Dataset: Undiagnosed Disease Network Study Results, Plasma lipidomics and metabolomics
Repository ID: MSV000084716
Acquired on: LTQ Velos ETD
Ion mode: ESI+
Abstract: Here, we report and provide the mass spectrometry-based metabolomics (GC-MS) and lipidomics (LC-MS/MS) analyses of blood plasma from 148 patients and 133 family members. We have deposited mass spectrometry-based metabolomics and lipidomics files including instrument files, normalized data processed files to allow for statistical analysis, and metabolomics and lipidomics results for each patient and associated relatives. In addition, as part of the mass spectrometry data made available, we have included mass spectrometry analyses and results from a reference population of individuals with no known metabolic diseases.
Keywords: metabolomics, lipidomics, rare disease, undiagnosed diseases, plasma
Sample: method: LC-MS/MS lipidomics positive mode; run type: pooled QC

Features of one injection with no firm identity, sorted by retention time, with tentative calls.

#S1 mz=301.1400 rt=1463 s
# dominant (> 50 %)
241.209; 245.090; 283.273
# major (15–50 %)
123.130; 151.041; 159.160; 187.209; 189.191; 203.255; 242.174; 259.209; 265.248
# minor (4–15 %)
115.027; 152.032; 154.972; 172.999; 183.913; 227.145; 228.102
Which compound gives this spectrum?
Ion formula C16H22NaO4+; adduct and structure open. Another ion of the same compound would help confirm this.

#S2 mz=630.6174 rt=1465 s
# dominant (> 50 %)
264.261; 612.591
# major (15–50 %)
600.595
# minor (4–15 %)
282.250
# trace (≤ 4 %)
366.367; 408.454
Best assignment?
Best ion formula, uncertain: C42H80NO2+. A better scan would help confirm this. Some main peaks are unassigned, so the spectrum may be mixed.

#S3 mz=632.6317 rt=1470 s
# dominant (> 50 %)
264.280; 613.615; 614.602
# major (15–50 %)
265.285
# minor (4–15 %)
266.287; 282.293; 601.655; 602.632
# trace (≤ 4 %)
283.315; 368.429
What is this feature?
Likely inorganic or metal-containing ion. (p = 0.80)

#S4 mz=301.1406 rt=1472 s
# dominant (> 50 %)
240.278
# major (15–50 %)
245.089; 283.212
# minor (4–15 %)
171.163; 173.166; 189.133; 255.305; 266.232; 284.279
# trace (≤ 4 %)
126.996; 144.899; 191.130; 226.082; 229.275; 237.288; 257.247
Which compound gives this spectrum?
Ion formula C16H22NaO4+; adduct and structure open. Another ion of the same compound would help confirm this. Some main peaks are unassigned, so the spectrum may be mixed.

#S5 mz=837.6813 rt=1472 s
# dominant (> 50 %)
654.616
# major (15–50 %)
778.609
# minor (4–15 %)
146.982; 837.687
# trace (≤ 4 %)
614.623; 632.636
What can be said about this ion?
Likely the lipid SM 42:1;O2 (C47H95N2O6P, [M+Na]+). (p = 0.83)

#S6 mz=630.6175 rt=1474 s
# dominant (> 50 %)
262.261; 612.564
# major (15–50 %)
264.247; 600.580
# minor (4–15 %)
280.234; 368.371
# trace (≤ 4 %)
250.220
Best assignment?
Likely inorganic or metal-containing ion. A better scan would help confirm this. (p = 0.78)

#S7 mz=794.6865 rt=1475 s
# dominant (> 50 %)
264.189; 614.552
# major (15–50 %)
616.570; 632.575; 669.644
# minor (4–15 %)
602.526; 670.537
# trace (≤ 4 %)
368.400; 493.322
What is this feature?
Ion formula C48H92NO7+; adduct and structure open. A better scan would help confirm this.

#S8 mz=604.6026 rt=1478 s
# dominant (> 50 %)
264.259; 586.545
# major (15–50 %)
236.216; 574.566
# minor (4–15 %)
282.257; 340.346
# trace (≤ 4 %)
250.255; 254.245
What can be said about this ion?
Ion formula C40H78NO2+; adduct and structure open. A better scan would help confirm this. Some main peaks are unassigned, so the spectrum may be mixed.
